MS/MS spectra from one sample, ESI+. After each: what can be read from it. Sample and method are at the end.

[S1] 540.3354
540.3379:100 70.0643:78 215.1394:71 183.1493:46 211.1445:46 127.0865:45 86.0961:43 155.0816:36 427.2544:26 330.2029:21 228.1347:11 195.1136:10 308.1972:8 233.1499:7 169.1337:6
Tentatively CCC(C)C(N)C(=O)N1CCCC1C(=O)N1CCCC1C(=O)NC(CC(C)C)C(=O)NC(C(=O)O)C(C)O or a related isomer (C26H45N5O7, [M+H]+). Likely class: Polypeptides. RT 4.5 min.
Assigned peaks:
70.0643: C4H8N+
86.0961: C5H12N+
127.0865: C6H11N2O+
155.0816: C7H11N2O2+
169.1337: C9H17N2O+
183.1493: C10H19N2O+
195.1136: C10H15N2O2+
211.1445: C11H19N2O2+
215.1394: C10H19N2O3+
228.1347: C10H18N3O3+
233.1499: C10H21N2O4+
308.1972: C16H26N3O3+
540.3379: C26H46N5O7+ precursor
Candidates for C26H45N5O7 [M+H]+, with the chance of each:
CCC(C)C(N)C(=O)N1CCCC1C(=O)N1CCCC1C(=O)NC(CC(C)C)C(=O)NC(C(=O)O)C(C)O (0.28)
CCC(C)C(N)C(=O)N1CCCC1C(=O)N1CCCC1C(=O)NC(C(=O)NC(C(=O)O)C(C)O)C(C)CC (in silico) (0.03)
CC(C)CC(N)C(=O)N1CCCC1C(=O)N1CCCC1C(=O)NC(CC(C)C)C(=O)NC(C(=O)O)C(C)O (in silico) (0.03)
other (0.66)

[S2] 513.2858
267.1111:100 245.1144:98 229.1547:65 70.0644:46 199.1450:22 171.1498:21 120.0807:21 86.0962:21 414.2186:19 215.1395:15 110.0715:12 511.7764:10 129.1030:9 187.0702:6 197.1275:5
Small ions: 86.0962 C5H12N+, 70.0644 C4H8N+. No confident formula. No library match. RT 4.6 min.

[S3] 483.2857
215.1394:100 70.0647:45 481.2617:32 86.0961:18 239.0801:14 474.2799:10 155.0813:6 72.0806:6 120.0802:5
Small ions: 86.0961 C5H12N+, 72.0806 C4H10N+, 70.0647 C4H8N+. No confident formula. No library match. RT 4.6 min.

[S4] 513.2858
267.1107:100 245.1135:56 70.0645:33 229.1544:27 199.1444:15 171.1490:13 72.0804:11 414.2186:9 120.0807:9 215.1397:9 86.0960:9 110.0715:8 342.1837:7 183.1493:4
Best ion formula, uncertain: C26H37N6O5+. This spectrum alone may not be enough to confirm it. RT 4.6 min.
Assigned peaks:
70.0645: C4H8N+
72.0804: C4H10N+
86.0960: C5H12N+
110.0715: C5H8N3+
120.0807: C8H10N+
171.1490: C9H19N2O+
183.1493: C10H19N2O+
199.1444: C10H19N2O2+
215.1397: C10H19N2O3+
229.1544: C11H21N2O3+
Candidates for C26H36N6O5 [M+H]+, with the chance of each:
Angiotensin I/II (5-8), CCC(C)C(N)C(=O)NC(Cc1cnc[nH]1)C(=O)N1CCCC1C(=O)NC(Cc1ccccc1)C(=O)O (0.29)
CC(C)CC(N)C(=O)NC(Cc1cnc[nH]1)C(=O)N1CCCC1C(=O)NC(Cc1ccccc1)C(=O)O (in silico) (0.03)
other (0.68)

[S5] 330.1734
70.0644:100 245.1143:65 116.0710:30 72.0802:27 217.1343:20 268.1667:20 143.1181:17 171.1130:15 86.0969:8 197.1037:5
Small ions: 116.0710 C5H10NO2+, 86.0969 C5H12N+, 72.0802 C4H10N+, 70.0644 C4H8N+. No confident formula. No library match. RT 4.6 min.

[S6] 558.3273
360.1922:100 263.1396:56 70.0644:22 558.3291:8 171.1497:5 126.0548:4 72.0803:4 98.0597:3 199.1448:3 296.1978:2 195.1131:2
Likely CC(C)C(N)C(=O)NC(C(=O)N1CCCC1C(=O)N1CCCC1C(=O)NC(Cc1ccccc1)C(=O)O)C(C)C or a close isomer (C29H43N5O6, [M+H]+). Likely class: Polypeptides. RT 4.6 min.
Assigned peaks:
70.0644: C4H8N+
126.0548: C6H8NO2+
171.1497: C9H19N2O+
263.1396: C14H19N2O3+
360.1922: C19H26N3O4+
558.3291: C29H44N5O6+ precursor
Candidates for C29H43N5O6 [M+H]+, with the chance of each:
CC(C)C(N)C(=O)NC(C(=O)N1CCCC1C(=O)N1CCCC1C(=O)NC(Cc1ccccc1)C(=O)O)C(C)C (0.75)
other (0.25)

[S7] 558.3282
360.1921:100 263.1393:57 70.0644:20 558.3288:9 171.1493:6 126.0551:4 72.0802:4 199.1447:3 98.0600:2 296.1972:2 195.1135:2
Likely CC(C)C(N)C(=O)NC(C(=O)N1CCCC1C(=O)N1CCCC1C(=O)NC(Cc1ccccc1)C(=O)O)C(C)C or a close isomer (C29H43N5O6, [M+H]+). Likely class: Polypeptides. RT 4.7 min.
Assigned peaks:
70.0644: C4H8N+
126.0551: C6H8NO2+
171.1493: C9H19N2O+
263.1393: C14H19N2O3+
360.1921: C19H26N3O4+
558.3288: C29H44N5O6+ precursor
Candidates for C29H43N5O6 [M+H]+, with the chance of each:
CC(C)C(N)C(=O)NC(C(=O)N1CCCC1C(=O)N1CCCC1C(=O)NC(Cc1ccccc1)C(=O)O)C(C)C (0.79)
other (0.21)

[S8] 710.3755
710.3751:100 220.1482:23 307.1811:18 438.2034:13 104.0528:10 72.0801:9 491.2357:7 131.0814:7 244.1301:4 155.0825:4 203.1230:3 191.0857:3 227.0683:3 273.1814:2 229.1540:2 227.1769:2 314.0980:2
C29H56N7O11S+; most likely C29H55N7O11S as [M+H]+. No structure assigned. A better scan would help confirm this. RT 4.7 min.
Assigned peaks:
72.0801: C4H10N+
104.0528: C4H10NS+
131.0814: C5H11N2O2+
155.0825: C7H11N2O2+
220.1482: C9H22N3OS+
229.1540: C11H21N2O3+
710.3751: C29H56N7O11S+ precursor

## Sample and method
Species: Burkholderia dolosa
Acquired on: impact II
This injection: time: 24 h; extract: solid-phase extraction; strain: AU0645; medium: LB
Data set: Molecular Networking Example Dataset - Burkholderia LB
